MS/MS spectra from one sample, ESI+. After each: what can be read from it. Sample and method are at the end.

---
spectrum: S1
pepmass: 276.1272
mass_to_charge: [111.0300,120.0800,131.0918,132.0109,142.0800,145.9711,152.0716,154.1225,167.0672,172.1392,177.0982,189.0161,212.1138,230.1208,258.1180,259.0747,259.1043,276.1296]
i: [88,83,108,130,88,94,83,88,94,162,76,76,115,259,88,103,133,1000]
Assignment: Best ion formula, uncertain: C12H22NO4S+. It comes off at 114 s.

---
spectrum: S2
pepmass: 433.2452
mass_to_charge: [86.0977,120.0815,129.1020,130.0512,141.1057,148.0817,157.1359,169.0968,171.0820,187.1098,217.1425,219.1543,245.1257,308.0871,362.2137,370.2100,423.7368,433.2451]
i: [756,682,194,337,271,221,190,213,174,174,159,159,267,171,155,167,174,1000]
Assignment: Fragments with one fitting formula: 130.0512 C5H8NO3+, 120.0815 C8H10N+, 86.0977 C5H12N+. Often a marker: 120.0815 (phenylalanine immonium), 86.0977 (leucine or isoleucine immonium); isomers are possible. No formula scored well. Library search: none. It comes off at 114 s.

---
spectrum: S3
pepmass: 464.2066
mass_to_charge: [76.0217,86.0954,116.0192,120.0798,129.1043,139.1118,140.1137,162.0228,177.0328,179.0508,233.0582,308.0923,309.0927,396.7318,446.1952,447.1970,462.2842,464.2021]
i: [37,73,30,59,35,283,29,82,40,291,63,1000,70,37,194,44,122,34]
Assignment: [M+H]+ of C19H33N3O8S; probably 4-hydroxynonenal glutathione, CCCCCC(O)C(CC=O)SCC(NC(=O)CCC(N)C(=O)O)C(=O)NCC(=O)O or a near isomer. Class: Carboxylic acids and derivatives. (p = 0.81). It comes off at 116 s.
Candidates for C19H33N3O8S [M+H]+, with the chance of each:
  30% GSHNA, CCCCCC1OC(O)CC1SCC(NC(=O)CCC(N)C(=O)O)C(=O)NCC(=O)O
  24% 4-hydroxynonenal glutathione, CCCCCC(O)C(CC=O)SCC(NC(=O)CCC(N)C(=O)O)C(=O)NCC(=O)O
  46% not listed
Peak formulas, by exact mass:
  139.1118 = C9H15O+
  162.0228 = C5H8NO3S+
  179.0508 = C13H7O+
  233.0582 = C11H9N2O4+
  308.0923 = C10H18N3O6S+
  446.1952 = C19H32N3O7S+ loss of H2O

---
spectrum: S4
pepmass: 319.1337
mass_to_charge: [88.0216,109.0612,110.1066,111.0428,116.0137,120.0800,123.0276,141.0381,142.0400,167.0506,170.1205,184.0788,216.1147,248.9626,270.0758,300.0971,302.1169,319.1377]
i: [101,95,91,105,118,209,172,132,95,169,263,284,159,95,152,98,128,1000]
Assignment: No formula scored well. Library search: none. It comes off at 119 s.

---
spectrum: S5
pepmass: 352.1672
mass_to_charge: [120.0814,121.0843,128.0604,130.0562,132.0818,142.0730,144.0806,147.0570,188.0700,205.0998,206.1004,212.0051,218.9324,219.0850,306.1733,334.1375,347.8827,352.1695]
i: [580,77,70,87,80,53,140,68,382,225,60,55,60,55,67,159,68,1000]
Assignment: Tentatively H-phe-trp-oh, NC(Cc1ccccc1)C(=O)NC(Cc1c[nH]c2ccccc12)C(=O)O or a related isomer (C20H21N3O3, [M+H]+). Class: Carboxylic acids and derivatives. (p = 0.58). It comes off at 119 s.
Candidates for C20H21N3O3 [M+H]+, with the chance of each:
  32% H-phe-trp-oh, NC(Cc1ccccc1)C(=O)NC(Cc1c[nH]c2ccccc12)C(=O)O
  14% 2-(2-anilinopropanoylamino)-3-(1H-indol-3-yl)propanoic acid, CC(Nc1ccccc1)C(=O)NC(Cc1c[nH]c2ccccc12)C(=O)O
  54% not listed
Peak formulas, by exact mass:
  120.0814 = C8H10N+
  132.0818 = C9H10N+
  144.0806 = C10H10N+
  147.0570 = C8H7N2O+
  188.0700 = C11H10NO2+
  352.1695 = C20H22N3O3+ precursor

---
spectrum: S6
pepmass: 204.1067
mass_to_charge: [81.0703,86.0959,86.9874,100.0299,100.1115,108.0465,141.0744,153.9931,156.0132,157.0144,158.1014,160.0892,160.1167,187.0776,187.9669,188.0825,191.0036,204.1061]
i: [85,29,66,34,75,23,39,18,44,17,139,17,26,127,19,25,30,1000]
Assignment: Ion formula C9H18NO2S+; adduct and structure open. This scan alone may not settle the call. It comes off at 120 s.

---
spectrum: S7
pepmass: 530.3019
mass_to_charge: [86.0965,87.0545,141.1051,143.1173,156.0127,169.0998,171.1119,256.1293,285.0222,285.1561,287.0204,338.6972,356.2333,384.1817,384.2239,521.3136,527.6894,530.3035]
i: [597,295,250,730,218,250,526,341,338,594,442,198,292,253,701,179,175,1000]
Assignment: Fragments with one fitting formula: 87.0545 C3H7N2O+, 86.0965 C5H12N+. Often a marker: 86.0965 (leucine or isoleucine immonium); isomers are possible. No formula scored well. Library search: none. It comes off at 120 s.

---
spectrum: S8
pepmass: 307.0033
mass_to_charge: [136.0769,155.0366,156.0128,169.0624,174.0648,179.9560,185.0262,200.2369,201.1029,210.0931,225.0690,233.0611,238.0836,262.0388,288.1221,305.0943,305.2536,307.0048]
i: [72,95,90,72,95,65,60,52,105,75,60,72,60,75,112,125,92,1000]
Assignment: Ion formula C10H9ClN4NaO2S+; adduct and structure open. Another ion of the same compound would help confirm this. It comes off at 120 s.

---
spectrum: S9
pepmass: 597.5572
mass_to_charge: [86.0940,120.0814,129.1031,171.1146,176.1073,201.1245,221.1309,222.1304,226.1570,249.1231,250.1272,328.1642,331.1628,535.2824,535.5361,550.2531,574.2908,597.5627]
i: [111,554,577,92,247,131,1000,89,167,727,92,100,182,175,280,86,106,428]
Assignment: Tentative formulas, best first: C36H73N2O4+, score 0.50. Assuming C36H73N2O4+: peaks explained: 201.1245 C9H17N2O3+, 176.1073 C11H14NO+, 171.1146 C8H15N2O2+, 129.1031 C6H13N2O+, 120.0814 C8H10N+. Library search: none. It comes off at 124 s.

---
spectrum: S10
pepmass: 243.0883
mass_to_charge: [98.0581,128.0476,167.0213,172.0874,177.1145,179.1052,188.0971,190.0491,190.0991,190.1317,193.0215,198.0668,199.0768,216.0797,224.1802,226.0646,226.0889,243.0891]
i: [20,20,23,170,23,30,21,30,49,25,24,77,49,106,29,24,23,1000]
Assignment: [M+H]+ of C12H10N4O2; best candidate, uncertain: lumichrome, Cc1cc2nc3[nH]c(=O)[nH]c(=O)c3nc2cc1C. It comes off at 126 s.

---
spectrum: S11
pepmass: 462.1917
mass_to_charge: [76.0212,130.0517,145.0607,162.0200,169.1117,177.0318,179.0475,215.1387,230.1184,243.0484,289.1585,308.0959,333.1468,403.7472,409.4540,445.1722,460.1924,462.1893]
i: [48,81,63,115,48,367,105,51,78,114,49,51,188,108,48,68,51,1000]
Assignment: C19H32N3O8S+; most likely C19H31N3O8S as [M+H]+. No structure assigned. This scan alone may not settle the call. (p = 0.71). It comes off at 127 s.
Peak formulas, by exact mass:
  76.0212 = C2H6NS+
  145.0607 = C5H9N2O3+
  215.1387 = C10H19N2O3+
  230.1184 = C14H16NO2+
  243.0484 = C14H11O2S+
  289.1585 = C13H25N2O3S+
  333.1468 = C17H21N2O5+
  462.1893 = C19H32N3O8S+ precursor

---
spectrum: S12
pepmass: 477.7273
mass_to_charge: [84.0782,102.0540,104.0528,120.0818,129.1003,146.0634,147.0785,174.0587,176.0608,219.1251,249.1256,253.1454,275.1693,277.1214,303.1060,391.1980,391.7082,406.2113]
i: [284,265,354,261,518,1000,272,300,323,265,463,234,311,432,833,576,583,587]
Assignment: Fragments with one fitting formula: 120.0818 C8H10N+. Often a marker: 120.0818 (phenylalanine immonium); isomers are possible. No formula scored well. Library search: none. It comes off at 130 s.

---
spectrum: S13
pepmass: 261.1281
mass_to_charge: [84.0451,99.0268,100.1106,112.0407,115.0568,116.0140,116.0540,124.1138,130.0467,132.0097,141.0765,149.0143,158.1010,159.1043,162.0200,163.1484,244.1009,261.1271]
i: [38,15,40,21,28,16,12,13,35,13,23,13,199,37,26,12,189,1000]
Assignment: Tentatively 2-[(2-pentyl-1,3-thiazolidine-4-carbonyl)amino]acetic acid, CCCCCC1NC(C(=O)NCC(=O)O)CS1 or a related isomer (C11H20N2O3S, [M+H]+). (p = 0.51). It comes off at 132 s.
Candidates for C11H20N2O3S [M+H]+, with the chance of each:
  48% 2-[(2-pentyl-1,3-thiazolidine-4-carbonyl)amino]acetic acid, CCCCCC1NC(C(=O)NCC(=O)O)CS1
  52% not listed
Peak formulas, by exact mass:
  84.0451 = C4H6NO+
  99.0268 = C5H7S+
  112.0407 = C5H6NO2+
  116.0540 = C5H10NS+
  124.1138 = C8H14N+
  158.1010 = C8H16NS+
  244.1009 = C11H18NO3S+ loss of NH3
  261.1271 = C11H21N2O3S+ precursor

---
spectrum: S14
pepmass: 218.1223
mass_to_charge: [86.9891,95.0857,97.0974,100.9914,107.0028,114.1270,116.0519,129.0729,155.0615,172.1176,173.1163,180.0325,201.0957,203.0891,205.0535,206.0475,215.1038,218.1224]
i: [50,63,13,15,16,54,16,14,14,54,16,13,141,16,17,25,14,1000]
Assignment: Best ion formula, uncertain: C10H20NO2S+. (p = 0.59). It comes off at 133 s.
Peak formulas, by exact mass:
  86.9891 = C3H3OS+
  95.0857 = C7H11+
  129.0729 = C7H13S+ loss of C3H7NO2
  201.0957 = C10H17O2S+ loss of NH3
  218.1224 = C10H20NO2S+ precursor

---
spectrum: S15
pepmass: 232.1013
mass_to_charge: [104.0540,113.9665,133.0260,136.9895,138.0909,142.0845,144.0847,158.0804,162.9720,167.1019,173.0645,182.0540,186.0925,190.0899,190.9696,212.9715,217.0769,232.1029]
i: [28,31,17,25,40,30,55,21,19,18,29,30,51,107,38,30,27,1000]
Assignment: Best ion formula, uncertain: C10H18NO3S+. This scan alone may not settle the call. It comes off at 134 s.

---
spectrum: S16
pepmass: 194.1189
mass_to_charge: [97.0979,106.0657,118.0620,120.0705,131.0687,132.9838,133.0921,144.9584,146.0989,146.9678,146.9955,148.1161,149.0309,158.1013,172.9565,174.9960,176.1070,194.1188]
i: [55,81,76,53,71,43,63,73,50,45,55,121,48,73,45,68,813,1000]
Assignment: C11H16NO2+; most likely C11H15NO2 as [M+H]+. No structure assigned. (p = 0.79). It comes off at 135 s.
Candidates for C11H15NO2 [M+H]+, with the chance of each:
  4% 5,5-dimethyl-1,4,6,7-tetrahydroindole-2-carboxylic acid, CC1(C)CCc2[nH]c(C(=O)O)cc2C1
  3% 6-pyridin-3-ylhexanoic acid, O=C(O)CCCCCc1cccnc1
  3% CCNC(CO)C(=O)c1ccccc1 (in silico)
  90% not listed
Peak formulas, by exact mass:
  106.0657 = C7H8N+ loss of C4H8O2
  176.1070 = C11H14NO+ loss of H2O
  194.1188 = C11H16NO2+ precursor

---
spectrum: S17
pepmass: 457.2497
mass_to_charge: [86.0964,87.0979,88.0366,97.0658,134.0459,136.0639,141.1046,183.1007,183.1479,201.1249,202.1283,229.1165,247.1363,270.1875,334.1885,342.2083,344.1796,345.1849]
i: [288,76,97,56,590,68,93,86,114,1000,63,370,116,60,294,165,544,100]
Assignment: Fragments with one fitting formula: 97.0658 C6H9O+, 86.0964 C5H12N+. Often a marker: 86.0964 (leucine or isoleucine immonium); isomers are possible. No formula scored well. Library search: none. It comes off at 137 s.

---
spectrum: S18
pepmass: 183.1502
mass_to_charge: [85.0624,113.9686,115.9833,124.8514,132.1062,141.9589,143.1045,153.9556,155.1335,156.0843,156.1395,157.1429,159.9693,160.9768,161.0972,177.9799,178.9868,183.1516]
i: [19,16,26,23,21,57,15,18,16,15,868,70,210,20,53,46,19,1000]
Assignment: C10H19N2O+; most likely C10H18N2O as [M+H]+. No structure assigned. This scan alone may not settle the call. (p = 0.89). It comes off at 138 s.
Peak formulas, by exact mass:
  156.1395 = C9H18NO+ loss of HCN
  183.1516 = C10H19N2O+ precursor

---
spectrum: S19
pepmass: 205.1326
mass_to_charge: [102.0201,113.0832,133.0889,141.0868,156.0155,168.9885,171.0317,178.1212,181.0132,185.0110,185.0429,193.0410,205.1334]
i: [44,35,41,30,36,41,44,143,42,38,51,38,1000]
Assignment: Best ion formula, uncertain: C10H18N2NaO+. Another ion of the same compound would help confirm this. It comes off at 138 s.

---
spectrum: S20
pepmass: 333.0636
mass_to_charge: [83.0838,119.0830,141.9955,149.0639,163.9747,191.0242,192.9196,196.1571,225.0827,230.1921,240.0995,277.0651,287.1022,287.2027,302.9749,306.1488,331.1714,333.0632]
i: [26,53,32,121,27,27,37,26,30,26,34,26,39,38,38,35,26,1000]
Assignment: Ion formula C12H14N4NaO4S+; adduct and structure open. Another ion of the same compound would help confirm this. It comes off at 140 s.

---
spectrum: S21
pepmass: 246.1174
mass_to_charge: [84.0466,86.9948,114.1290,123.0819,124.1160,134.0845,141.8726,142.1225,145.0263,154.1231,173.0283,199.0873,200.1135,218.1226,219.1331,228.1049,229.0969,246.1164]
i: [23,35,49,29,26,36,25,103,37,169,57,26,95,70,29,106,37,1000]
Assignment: Best ion formula, uncertain: C11H20NO3S+. This scan alone may not settle the call. (p = 0.70). It comes off at 147 s.
Peak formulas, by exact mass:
  114.1290 = C7H16N+
  123.0819 = C8H11O+
  142.1225 = C8H16NO+
  154.1231 = C9H16NO+ loss of C2H4O2S
  173.0283 = C7H9O3S+ loss of C4H11N
  218.1226 = C10H20NO2S+ loss of CO
  228.1049 = C11H18NO2S+ loss of H2O
  246.1164 = C11H20NO3S+ precursor

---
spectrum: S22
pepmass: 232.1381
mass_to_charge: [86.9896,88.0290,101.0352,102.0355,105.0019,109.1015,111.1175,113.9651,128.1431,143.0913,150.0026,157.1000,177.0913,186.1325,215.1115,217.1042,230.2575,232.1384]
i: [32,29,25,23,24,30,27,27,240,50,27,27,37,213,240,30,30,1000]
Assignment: Best ion formula, uncertain: C11H22NO2S+. This spectrum alone may not be enough to confirm it. (p = 0.67). It comes off at 147 s.
Candidates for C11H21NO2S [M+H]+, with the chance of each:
  30% 2-heptyl-1,3-thiazolidine-4-carboxylic acid, CCCCCCCC1NC(C(=O)O)CS1
  70% not listed
Peak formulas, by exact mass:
  86.9896 = C3H3OS+
  105.0019 = C3H5O2S+
  109.1015 = C8H13+
  111.1175 = C8H15+
  128.1431 = C8H18N+
  186.1325 = C10H20NS+ loss of CH2O2
  215.1115 = C11H19O2S+ loss of NH3
  232.1384 = C11H22NO2S+ precursor

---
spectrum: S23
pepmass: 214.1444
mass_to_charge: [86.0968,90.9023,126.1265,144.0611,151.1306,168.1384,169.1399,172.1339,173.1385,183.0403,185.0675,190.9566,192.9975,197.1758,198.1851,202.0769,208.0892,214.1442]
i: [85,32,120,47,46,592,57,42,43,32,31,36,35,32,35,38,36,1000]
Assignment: C11H20NO3+; most likely C11H19NO3 as [M+H]+. No structure assigned. Class: Carboxylic acids and derivatives. (p = 0.81). It comes off at 148 s.
Peak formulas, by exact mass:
  86.0968 = C5H12N+
  168.1384 = C10H18NO+ loss of CH2O2
  172.1339 = C9H18NO2+ loss of C2H2O
  214.1442 = C11H20NO3+ precursor

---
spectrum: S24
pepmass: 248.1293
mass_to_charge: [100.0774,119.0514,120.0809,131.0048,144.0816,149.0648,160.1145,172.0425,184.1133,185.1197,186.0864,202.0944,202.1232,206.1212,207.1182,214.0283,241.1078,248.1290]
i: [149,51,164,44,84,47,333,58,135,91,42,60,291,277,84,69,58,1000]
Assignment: C14H18NO3+; most likely C14H17NO3 as [M+H]+. No structure assigned. It comes off at 150 s.

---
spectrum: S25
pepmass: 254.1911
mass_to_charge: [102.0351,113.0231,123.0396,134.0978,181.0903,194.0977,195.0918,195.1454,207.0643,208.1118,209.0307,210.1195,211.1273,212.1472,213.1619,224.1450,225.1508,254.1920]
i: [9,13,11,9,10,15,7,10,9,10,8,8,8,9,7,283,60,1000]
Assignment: Best ion formula, uncertain: C18H24N+. This scan alone may not settle the call. (p = 0.79). It comes off at 151 s.
Peak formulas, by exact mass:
  224.1450 = C16H18N+ loss of C2H6
  254.1920 = C18H24N+ precursor

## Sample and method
Organism or sample type: Mus musculus
Mass spectrometer: maXis
Treatment: poly I:C, no Streptococcus
Material: brain
Data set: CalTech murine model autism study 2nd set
